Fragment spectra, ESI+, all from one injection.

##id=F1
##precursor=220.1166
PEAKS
(85.066 0.05)
(90.055 0.26) <C3H8NO2+ loss of C6H10O3>
(91.049 0.06)
(116.035 0.13) <C4H6NO3+ (piece *C(=O)NCCC(=O)O)>
(119.047 0.04)
(135.925 0.04)
(136.923 0.04)
(144.104 0.04)
(149.128 0.03)
(158.056 0.04)
(158.078 0.04)
(175.946 0.04)
(176.069 0.05)
(179.069 0.03)
(184.095 0.28) <C9H14NO3+ loss of 2 H2O>
(185.102 0.04)
(196.128 0.04)
(196.933 0.03)
(197.954 0.03)
(202.107 0.20) <C9H16NO4+ loss of H2O>
(203.108 0.07)
(220.116 1.00) <C9H18NO5+ (precursor)>
-> Likely pantothenic acid, CC(C)(CO)C(O)C(=O)NCCC(=O)O (C9H17NO5, [M+H]+). Class: Organooxygen compounds. A better scan would help confirm this. RT = 0.8 min.
Candidates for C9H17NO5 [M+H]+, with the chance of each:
  0.85 pantothenic acid, CC(C)(CO)C(O)C(=O)NCCC(=O)O
  0.15 none of these

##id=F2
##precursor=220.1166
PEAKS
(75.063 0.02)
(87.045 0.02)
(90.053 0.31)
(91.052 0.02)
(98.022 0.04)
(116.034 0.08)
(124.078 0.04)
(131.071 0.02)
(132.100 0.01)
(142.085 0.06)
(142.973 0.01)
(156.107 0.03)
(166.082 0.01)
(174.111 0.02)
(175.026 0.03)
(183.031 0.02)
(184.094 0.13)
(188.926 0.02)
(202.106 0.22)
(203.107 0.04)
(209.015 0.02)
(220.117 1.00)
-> Composition C9H18NO5+; not identified further. A better scan would help confirm this. RT = 0.8 min

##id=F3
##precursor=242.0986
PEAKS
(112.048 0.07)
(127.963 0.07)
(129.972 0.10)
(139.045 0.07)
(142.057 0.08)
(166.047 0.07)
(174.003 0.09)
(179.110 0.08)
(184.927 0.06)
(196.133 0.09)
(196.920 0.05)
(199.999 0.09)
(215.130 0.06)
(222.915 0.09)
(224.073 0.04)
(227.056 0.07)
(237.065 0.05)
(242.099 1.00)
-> Ion formula probably C9H17NNaO5+. Another ion of the same compound would help confirm this. RT = 0.8 min

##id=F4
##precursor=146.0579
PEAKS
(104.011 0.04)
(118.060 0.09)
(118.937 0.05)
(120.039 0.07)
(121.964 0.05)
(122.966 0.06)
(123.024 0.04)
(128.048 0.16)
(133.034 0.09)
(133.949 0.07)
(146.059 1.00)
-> Losses from the precursor: H2O to 128.048, C3H6 to 104.011. RT = 1.0 min

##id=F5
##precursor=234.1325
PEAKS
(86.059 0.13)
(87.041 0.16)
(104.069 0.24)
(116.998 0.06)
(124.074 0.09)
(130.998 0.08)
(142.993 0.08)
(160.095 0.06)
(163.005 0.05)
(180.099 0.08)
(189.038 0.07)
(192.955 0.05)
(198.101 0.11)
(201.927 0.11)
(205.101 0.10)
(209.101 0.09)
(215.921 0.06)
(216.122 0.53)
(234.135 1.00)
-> Tentatively Hopantenic acid, CC(C)(CO)C(O)C(=O)NCCCC(=O)O or a related isomer (C10H19NO5, [M+H]+). RT = 1.8 min

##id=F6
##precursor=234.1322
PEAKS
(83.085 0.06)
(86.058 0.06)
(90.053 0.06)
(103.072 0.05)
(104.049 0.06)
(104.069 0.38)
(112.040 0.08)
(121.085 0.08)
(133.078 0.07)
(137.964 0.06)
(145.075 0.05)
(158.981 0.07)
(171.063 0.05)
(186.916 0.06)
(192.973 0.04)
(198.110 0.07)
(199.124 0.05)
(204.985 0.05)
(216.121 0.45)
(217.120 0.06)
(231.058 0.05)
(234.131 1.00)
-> Losses from the precursor: H2O to 216.121, 2 H2O to 198.110. Low-mass fragments fit 145.075 C9H9N2+, 104.049 C7H6N+, 83.085 C6H11+. RT = 1.8 min

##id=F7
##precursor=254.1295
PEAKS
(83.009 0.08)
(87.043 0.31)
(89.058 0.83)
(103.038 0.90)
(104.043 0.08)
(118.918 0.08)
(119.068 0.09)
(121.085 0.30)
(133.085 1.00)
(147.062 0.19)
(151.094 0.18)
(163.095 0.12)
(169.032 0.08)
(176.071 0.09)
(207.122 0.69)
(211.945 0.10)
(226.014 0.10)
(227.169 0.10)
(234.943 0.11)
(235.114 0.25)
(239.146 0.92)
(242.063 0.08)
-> No annotation. RT = 1.9 min

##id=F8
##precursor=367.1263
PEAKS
(87.041 0.06)
(133.098 0.06)
(145.019 0.12)
(146.100 0.06)
(155.069 0.07) <C8H11O3+>
(161.060 0.07)
(163.024 0.13) <C6H4F3NO+•>
(174.096 0.06)
(177.029 0.08) <C8H5N2O3+ loss of C10H13F3>
(191.121 0.06)
(233.064 0.12)
(243.086 0.05)
(244.024 0.06)
(277.098 0.26) <C14H14FN2O3+ loss of C4H4F2>
(309.096 0.09)
(319.187 0.06)
(321.122 1.00) <C17H16F3N2O+ loss of CH2O2>
(322.122 0.26) <C17H18F2NO3+ loss of CFN>
(335.038 0.08)
(347.204 0.05)
(353.856 0.08)
(365.162 0.11)
-> Likely formula C18H17F3N2O3 ([M+H]+, ion C18H18F3N2O3+). A better scan would help confirm this. RT = 2.1 min.
Candidates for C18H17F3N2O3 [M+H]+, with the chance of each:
  0.25 Ridogrel, O=C(O)CCCCON=C(c1cccnc1)c1cccc(C(F)(F)F)c1
  0.75 none of these

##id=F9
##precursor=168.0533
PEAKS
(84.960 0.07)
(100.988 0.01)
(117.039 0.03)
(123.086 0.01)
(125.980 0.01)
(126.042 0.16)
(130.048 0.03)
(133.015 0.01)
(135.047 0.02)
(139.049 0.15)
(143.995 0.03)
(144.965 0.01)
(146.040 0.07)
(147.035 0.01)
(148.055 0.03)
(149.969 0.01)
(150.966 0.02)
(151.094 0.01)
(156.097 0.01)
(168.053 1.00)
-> Losses from the precursor: C2H2O to 126.042. Low-mass fragments fit 139.049 C6H7N2O2+. RT = 2.2 min

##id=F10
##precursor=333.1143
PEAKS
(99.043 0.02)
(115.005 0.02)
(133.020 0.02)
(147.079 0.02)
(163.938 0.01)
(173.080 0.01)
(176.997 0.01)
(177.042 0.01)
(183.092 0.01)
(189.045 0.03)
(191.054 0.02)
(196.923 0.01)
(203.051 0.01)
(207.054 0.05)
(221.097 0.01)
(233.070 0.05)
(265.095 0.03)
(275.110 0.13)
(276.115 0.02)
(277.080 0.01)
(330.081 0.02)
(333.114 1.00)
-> Ion formula probably C12H22NaO9+. A better scan would help confirm this. RT = 2.2 min

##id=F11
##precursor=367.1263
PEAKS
(152.080 0.10)
(163.022 0.08)
(189.042 0.34) <C10H7NO3+•>
(202.053 0.07)
(219.032 0.07)
(224.101 0.07)
(233.065 0.40)
(235.072 0.14) <C11H11N2O4+ loss of C9H8O>
(245.023 0.09)
(259.086 0.08) <C17H11N2O+ loss of C3H8O4>
(277.105 0.14)
(278.102 0.07) <C14H16NO5+ loss of C6H3N>
(279.100 0.07) <C18H15O3+ loss of C2H4N2O2>
(281.077 0.07)
(304.106 0.06)
(306.145 0.07)
(321.071 0.07)
(321.121 1.00) <C19H17N2O3+ loss of CH2O2>
(322.136 0.11)
(323.064 0.08) <C17H11N2O5+ loss of C3H8>
(337.089 0.07)
(358.107 0.08)
-> Ion formula probably C20H19N2O5+. A better scan would help confirm this. RT = 2.2 min

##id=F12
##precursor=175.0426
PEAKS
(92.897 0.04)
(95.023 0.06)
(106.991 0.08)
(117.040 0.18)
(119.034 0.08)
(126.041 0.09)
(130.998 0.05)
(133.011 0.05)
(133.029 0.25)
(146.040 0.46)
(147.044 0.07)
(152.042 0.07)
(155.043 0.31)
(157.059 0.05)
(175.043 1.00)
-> Ion formula probably C7H11O3S+. Another ion of the same compound would help confirm this. RT = 2.2 min

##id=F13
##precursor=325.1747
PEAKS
(87.044 0.04) <C4H7O2+>
(89.059 0.03) <C4H9O2+>
(102.057 0.04)
(103.037 0.08)
(103.078 0.03)
(107.061 0.07) <C6H7N2+>
(121.083 0.06)
(124.080 0.03)
(133.073 0.03)
(138.075 0.03) <C4H12NO4+ loss of C12H13NO>
(147.077 0.07) <C5H11N2O3+ loss of C11H14O2>
(190.088 0.03)
(207.112 0.26) <C11H15N2O2+ loss of C5H10O3>
(225.121 0.09)
(242.040 0.03)
(265.119 0.09) <C13H17N2O4+ loss of C3H8O>
(273.090 0.03)
(301.098 0.04)
(303.067 0.04)
(311.132 0.06)
(323.199 0.03)
(325.175 1.00) <C16H25N2O5+ (precursor)>
-> Likely formula C16H24N2O5 ([M+H]+, ion C16H25N2O5+). A better scan would help confirm this. RT = 2.2 min

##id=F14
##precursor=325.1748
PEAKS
(103.040 0.04)
(107.058 0.05)
(129.103 0.05) <C6H13N2O+ loss of C10H12O4>
(147.063 0.09)
(161.102 0.04)
(167.103 0.06) <C5H15N2O4+ loss of C11H10O>
(177.022 0.06)
(177.823 0.05)
(179.086 0.04) <C14H11+ loss of C2H14N2O5>
(185.129 0.05) <C9H17N2O2+ loss of C7H8O3>
(189.104 0.07)
(195.111 0.04) <C10H15N2O2+ loss of C6H10O3>
(207.110 0.39)
(208.092 0.04)
(208.172 0.04)
(209.105 0.07) <C11H15NO3+•>
(235.124 0.05) <C16H15N2+ loss of H10O5>
(251.171 0.04)
(254.034 0.04)
(277.095 0.04)
(311.130 0.10)
(325.174 1.00) <C16H25N2O5+ (precursor)>
-> Likely formula C16H24N2O5 ([M+H]+, ion C16H25N2O5+). A better scan would help confirm this. RT = 2.2 min

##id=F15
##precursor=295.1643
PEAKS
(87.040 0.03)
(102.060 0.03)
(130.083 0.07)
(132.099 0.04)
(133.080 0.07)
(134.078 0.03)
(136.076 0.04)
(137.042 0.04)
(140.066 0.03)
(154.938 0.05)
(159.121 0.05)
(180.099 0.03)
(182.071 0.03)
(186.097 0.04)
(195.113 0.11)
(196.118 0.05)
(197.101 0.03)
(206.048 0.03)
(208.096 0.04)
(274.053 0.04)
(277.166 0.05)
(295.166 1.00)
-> Composition C15H23N2O4+; not identified further. A better scan would help confirm this. RT = 2.3 min

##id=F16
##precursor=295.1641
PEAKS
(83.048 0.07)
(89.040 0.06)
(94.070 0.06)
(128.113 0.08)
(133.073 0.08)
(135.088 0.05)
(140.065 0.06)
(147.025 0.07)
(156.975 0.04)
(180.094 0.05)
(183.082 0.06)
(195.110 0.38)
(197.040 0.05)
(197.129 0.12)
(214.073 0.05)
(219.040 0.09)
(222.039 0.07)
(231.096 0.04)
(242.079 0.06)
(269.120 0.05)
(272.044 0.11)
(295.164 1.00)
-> Ion formula probably C15H23N2O4+. A better scan would help confirm this. RT = 2.3 min

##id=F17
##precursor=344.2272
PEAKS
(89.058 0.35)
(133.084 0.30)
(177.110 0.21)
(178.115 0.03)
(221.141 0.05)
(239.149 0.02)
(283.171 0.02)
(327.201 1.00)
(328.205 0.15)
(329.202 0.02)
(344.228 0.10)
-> Composition C14H34NO8+; not identified further. A better scan would help confirm this. RT = 2.3 min

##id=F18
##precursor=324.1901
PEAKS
(89.057 0.64)
(126.091 0.05) <C7H12NO+ loss of C9H14N2O3>
(128.070 0.03)
(131.067 0.06)
(133.085 0.55)
(136.033 0.03)
(136.076 0.20) <C8H10NO+ loss of C8H16N2O3>
(138.093 0.03)
(163.085 0.06)
(164.070 1.00) <C9H10NO2+ loss of C7H16N2O2>
(165.073 0.10)
(177.113 0.10)
(179.118 0.06) <C10H15N2O+ loss of C6H11NO3>
(182.025 0.04)
(182.079 0.73)
(183.083 0.11)
(200.978 0.03)
(230.035 0.03)
(279.123 0.04)
(283.172 0.07)
(304.924 0.04)
(309.121 0.06)
-> Ion formula probably C16H26N3O4+. A better scan would help confirm this. RT = 2.3 min

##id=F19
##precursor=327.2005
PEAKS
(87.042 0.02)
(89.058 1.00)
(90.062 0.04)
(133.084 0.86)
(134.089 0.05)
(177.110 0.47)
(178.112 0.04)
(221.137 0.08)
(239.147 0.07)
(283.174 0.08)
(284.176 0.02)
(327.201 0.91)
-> Ion formula probably C14H31O8+. A better scan would help confirm this. Much of the strong signal is not assigned to this ion. RT = 2.3 min

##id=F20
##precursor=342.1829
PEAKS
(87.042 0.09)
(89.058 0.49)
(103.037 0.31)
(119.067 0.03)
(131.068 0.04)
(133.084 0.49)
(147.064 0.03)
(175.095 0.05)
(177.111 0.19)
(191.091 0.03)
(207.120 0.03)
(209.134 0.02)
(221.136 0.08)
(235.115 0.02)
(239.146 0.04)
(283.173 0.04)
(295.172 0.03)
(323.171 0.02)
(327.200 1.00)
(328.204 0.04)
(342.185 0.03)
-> Likely magnesium adduct ion: MgC18H28N3S+. RT = 2.4 min

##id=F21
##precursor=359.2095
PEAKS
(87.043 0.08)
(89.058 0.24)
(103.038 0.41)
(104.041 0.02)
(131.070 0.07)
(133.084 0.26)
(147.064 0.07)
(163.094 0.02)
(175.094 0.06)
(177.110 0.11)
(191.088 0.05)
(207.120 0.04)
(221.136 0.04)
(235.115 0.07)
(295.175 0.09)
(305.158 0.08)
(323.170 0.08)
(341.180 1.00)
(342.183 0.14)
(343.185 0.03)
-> Likely magnesium adduct ion: MgC17H35O4S+. RT = 2.4 min

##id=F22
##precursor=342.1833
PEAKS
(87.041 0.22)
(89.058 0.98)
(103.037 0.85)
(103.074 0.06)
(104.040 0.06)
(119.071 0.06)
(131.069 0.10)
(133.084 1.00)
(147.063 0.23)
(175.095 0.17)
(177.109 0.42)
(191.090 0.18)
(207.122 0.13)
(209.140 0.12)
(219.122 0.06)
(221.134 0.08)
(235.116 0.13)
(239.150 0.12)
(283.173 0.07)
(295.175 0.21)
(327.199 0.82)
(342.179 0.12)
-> Likely magnesium adduct ion: MgC18H28N3S+. RT = 2.4 min

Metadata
Species: Homo sapiens
MS platform: maXis impact HD
Study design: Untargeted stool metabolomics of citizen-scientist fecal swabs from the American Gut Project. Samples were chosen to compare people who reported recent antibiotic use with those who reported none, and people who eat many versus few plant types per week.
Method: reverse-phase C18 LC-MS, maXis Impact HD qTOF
Material: stool (fecal swab)
Extract: 90% ethanol-water
Title: American Gut Phase 1 - Metabolomics
